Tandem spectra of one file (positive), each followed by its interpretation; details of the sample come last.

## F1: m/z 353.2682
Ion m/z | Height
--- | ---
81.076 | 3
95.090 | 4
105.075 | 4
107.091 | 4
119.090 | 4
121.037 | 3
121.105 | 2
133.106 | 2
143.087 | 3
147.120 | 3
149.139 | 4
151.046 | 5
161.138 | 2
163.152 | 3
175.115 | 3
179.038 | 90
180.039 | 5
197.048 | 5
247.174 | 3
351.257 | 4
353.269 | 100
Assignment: Ion formula probably C21H37O4+. This scan alone may not settle the call. RT 385 s.

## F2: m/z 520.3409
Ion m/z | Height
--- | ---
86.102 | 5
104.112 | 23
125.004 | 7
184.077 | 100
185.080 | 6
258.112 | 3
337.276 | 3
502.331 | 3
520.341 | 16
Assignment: Ion C26H51NO7P+, likely [M+H]+ of C26H50NO7P; structure open. Class: Glycerophospholipids. RT 388 s.

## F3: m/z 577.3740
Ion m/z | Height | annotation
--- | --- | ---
97.070 | 11 | 
109.069 | 14 | 
133.105 | 4 | 
141.022 | 48 | 
159.033 | 11 | 
159.121 | 5 | 
161.136 | 4 | C12H17+
203.147 | 8 | C14H19O+
217.164 | 4 | 
231.176 | 4 | C16H23O+
253.196 | 6 | C19H25+
257.192 | 34 | C18H25O+
258.197 | 7 | 
271.207 | 15 | C19H27O+
272.214 | 6 | 
299.238 | 4 | C21H31O+
365.321 | 10 | C27H41+
366.324 | 5 | 
383.333 | 100 | C27H43O+ (C6H10O7 lost)
384.336 | 33 | 
401.343 | 25 | C27H45O2+ (C6H8O6 lost)
402.344 | 8 | 
Assignment: Ion C33H53O8+, likely [M+H]+ of C33H52O8; structure open. RT 393 s.

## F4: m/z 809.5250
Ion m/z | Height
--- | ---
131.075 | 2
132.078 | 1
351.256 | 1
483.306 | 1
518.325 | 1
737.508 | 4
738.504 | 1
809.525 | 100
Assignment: Ion C39H78NaO15+, likely [M+Na]+ of C39H78O15; structure open. This ion alone may not settle the call. RT 400 s.

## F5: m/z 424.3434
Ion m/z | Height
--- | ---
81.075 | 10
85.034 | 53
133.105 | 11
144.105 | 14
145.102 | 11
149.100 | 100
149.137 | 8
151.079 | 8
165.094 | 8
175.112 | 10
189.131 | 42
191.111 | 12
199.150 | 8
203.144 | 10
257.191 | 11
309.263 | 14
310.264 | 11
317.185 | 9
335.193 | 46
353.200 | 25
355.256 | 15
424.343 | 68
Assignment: Ion formula probably C25H46NO4+. This scan alone may not settle the call. Much of the strong signal is not assigned to this ion. RT 403 s.

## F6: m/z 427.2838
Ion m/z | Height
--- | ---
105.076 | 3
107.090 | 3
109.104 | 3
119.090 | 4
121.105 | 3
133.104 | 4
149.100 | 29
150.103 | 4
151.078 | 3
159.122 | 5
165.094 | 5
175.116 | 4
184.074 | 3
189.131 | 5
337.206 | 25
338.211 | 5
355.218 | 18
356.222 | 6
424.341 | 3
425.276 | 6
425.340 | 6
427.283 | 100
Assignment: Composition C25H40NaO4+; not identified further. This ion alone may not settle the call. RT 407 s.

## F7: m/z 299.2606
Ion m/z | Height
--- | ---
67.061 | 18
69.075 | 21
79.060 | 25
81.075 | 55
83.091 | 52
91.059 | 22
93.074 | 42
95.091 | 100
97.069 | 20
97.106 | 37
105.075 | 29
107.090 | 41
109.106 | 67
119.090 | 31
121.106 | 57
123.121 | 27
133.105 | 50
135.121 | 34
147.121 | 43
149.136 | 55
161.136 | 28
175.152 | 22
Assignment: Composition C18H35O3+; not identified further. This scan alone may not settle the call. Much of the strong signal is not assigned to this ion. RT 408 s.

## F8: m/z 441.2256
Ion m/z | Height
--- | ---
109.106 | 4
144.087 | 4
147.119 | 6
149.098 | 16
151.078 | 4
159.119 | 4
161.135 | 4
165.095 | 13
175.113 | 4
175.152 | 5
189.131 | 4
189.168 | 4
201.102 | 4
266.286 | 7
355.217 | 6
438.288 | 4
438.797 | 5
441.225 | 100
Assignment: [M+Na]+ of C24H34O6; best candidate, uncertain: COCC(Cc1ccc(OC)c(OC)c1)C(COC)Cc1ccc(OC)c(OC)c1. RT 419 s.

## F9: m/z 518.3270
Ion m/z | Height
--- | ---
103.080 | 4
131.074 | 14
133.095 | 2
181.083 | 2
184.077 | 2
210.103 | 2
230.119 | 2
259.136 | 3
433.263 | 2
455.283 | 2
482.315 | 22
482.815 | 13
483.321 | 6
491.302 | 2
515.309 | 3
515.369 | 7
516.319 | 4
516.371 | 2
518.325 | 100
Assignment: Ion formula probably C26H49NO7P+. This scan alone may not settle the call. RT 423 s.

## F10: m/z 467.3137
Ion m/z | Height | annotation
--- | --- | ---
95.090 | 1 | 
149.099 | 1 | C10H13O+
151.078 | 4 | C9H11O2+
167.112 | 1 | 
317.246 | 16 | C19H34NaO2+ (C9H10O2 lost)
318.251 | 3 | 
339.223 | 1 | 
465.302 | 6 | 
467.314 | 100 | C28H44NaO4+ precursor
Assignment: Ion formula probably C28H44NaO4+. This scan alone may not settle the call. RT 436 s.

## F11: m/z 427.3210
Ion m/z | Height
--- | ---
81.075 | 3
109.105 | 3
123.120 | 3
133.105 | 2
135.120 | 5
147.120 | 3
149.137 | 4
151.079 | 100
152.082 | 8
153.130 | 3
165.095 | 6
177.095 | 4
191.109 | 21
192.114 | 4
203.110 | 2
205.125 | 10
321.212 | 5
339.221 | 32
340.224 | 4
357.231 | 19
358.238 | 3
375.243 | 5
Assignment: Ion C28H43O3+, likely [M+H]+ of C28H42O3; structure open. Much of the strong signal is not assigned to this ion. RT 437 s.

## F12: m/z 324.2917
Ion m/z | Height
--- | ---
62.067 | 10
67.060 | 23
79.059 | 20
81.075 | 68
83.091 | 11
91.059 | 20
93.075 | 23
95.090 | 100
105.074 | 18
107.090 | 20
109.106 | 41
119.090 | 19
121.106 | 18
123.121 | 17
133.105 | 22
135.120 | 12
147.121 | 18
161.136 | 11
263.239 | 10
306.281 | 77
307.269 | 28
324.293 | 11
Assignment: Composition C20H38NO2+; not identified further. This scan alone may not settle the call. Much of the strong signal is not assigned to this ion. RT 437 s.

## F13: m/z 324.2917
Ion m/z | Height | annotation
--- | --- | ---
67.060 | 3 | 
79.060 | 3 | 
81.075 | 16 | 
83.089 | 3 | 
91.060 | 4 | 
93.076 | 3 | 
95.091 | 18 | 
98.065 | 3 | 
105.075 | 3 | 
107.090 | 5 | 
109.106 | 9 | 
119.089 | 3 | 
121.105 | 5 | 
123.121 | 3 | 
133.105 | 3 | 
147.121 | 4 | 
161.136 | 3 | 
184.210 | 10 | C12H26N+ (C8H12O2 lost)
186.225 | 100 | C12H28N+ (C8H10O2 lost)
187.228 | 6 | 
306.281 | 14 | C20H36NO+ (H2O lost)
307.274 | 4 | 
Assignment: Likely the lipid NAE 18:2 (C20H37NO2, [M+H]+). RT 442 s.

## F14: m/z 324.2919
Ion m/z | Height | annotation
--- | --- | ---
67.060 | 6 | 
69.076 | 3 | 
71.091 | 3 | 
79.060 | 4 | 
81.075 | 18 | 
83.091 | 4 | 
91.059 | 4 | 
93.075 | 6 | 
95.090 | 19 | 
105.073 | 3 | 
107.090 | 3 | 
109.107 | 11 | 
119.091 | 7 | 
121.104 | 4 | C9H13+
123.121 | 3 | 
133.105 | 4 | 
184.209 | 9 | C12H26N+ (C8H12O2 lost)
186.225 | 100 | C12H28N+ (C8H10O2 lost)
187.229 | 9 | 
263.240 | 3 | 
306.281 | 16 | C20H36NO+ (H2O lost)
307.268 | 3 | 
Assignment: Likely the lipid NAE 18:2 (C20H37NO2, [M+H]+). RT 444 s.

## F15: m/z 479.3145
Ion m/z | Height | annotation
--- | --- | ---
95.091 | 3 | 
165.096 | 7 | 
327.199 | 6 | 
328.202 | 3 | 
395.256 | 12 | C24H36NaO3+ (C5H8O lost)
396.253 | 3 | 
461.292 | 3 | 
479.316 | 100 | C29H44NaO4+ precursor
Assignment: Ion C29H44NaO4+, likely [M+Na]+ of C29H44O4; structure open. RT 459 s.
Chance of each structure for C29H44O4 [M+Na]+: CC(C)=CC(O)C(O)C(C)=CCCC(C)=CCCC1(C)CCc2c(C)c(O)c(C)c(C)c2O1 (in silico): 0.08; CC(=CCCC(C)=CCCC1(C)CCc2c(C)c(O)c(C)c(C)c2O1)CCC=C(CO)CO: 0.04; not listed: 0.88

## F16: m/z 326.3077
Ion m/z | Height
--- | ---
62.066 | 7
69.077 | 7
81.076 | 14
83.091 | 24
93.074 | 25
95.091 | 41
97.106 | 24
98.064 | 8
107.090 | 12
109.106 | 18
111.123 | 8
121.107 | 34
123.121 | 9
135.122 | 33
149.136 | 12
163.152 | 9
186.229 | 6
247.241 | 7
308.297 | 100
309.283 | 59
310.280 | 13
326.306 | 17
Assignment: Ion formula probably C20H40NO2+. Much of the strong signal is not assigned to this ion. RT 464 s.

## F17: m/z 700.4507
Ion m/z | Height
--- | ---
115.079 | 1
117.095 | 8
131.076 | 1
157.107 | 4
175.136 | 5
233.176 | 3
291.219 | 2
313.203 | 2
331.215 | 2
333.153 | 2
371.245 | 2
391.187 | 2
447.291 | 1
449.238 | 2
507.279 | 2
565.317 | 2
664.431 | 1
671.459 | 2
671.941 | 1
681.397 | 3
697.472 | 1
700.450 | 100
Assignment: Mass differences fit 2 H2O to 664.431. No confident formula. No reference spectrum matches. RT 476 s.

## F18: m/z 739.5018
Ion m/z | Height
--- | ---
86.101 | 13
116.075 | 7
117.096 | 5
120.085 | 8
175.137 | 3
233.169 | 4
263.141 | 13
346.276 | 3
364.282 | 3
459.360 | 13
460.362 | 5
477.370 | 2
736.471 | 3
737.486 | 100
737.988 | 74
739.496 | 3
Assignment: Ion formula probably C42H67N4O7+. This scan alone may not settle the call. RT 476 s.

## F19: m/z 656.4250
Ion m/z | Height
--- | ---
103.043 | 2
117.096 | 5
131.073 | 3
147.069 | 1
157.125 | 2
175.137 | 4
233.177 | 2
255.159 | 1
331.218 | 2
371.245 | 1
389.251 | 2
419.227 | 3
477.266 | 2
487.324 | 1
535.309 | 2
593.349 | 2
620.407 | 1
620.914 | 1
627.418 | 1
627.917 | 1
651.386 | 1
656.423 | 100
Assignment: Mass differences fit 2 H2O to 620.407. No confident formula. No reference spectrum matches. RT 477 s.

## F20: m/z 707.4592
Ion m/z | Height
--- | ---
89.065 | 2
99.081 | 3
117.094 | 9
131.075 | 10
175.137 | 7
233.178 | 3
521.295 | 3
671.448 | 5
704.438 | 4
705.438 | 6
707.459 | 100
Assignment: Ion formula probably C34H68NaO13+. This scan alone may not settle the call. RT 486 s.

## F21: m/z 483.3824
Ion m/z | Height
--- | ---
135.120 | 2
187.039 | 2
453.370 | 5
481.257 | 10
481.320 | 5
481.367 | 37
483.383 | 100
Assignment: Ion formula probably C30H52NaO3+. This scan alone may not settle the call. RT 492 s.

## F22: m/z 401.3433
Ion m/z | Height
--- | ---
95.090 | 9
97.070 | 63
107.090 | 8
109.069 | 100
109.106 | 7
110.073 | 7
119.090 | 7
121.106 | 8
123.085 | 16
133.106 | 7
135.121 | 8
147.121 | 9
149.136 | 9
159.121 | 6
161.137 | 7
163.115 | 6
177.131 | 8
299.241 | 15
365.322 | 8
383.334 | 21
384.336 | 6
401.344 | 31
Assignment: Ion C27H45O2+, likely [M+H]+ of C27H44O2; structure open. Much of the strong signal is not assigned to this ion. RT 493 s.

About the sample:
Species: Mus musculus
MS platform: impact
Latitude and longitude as deposited: 32.84 N, 117.26 W
Health: healthy
Extract: 50% methanol
Method: LC-MS C18 positive ESI, maXis Impact
Infection phase: post
Material: feces
Time: day 49 post-infection
Treatment: uninfected control
Tags: Chagas, fecal, Trypanosoma cruzi
MassIVE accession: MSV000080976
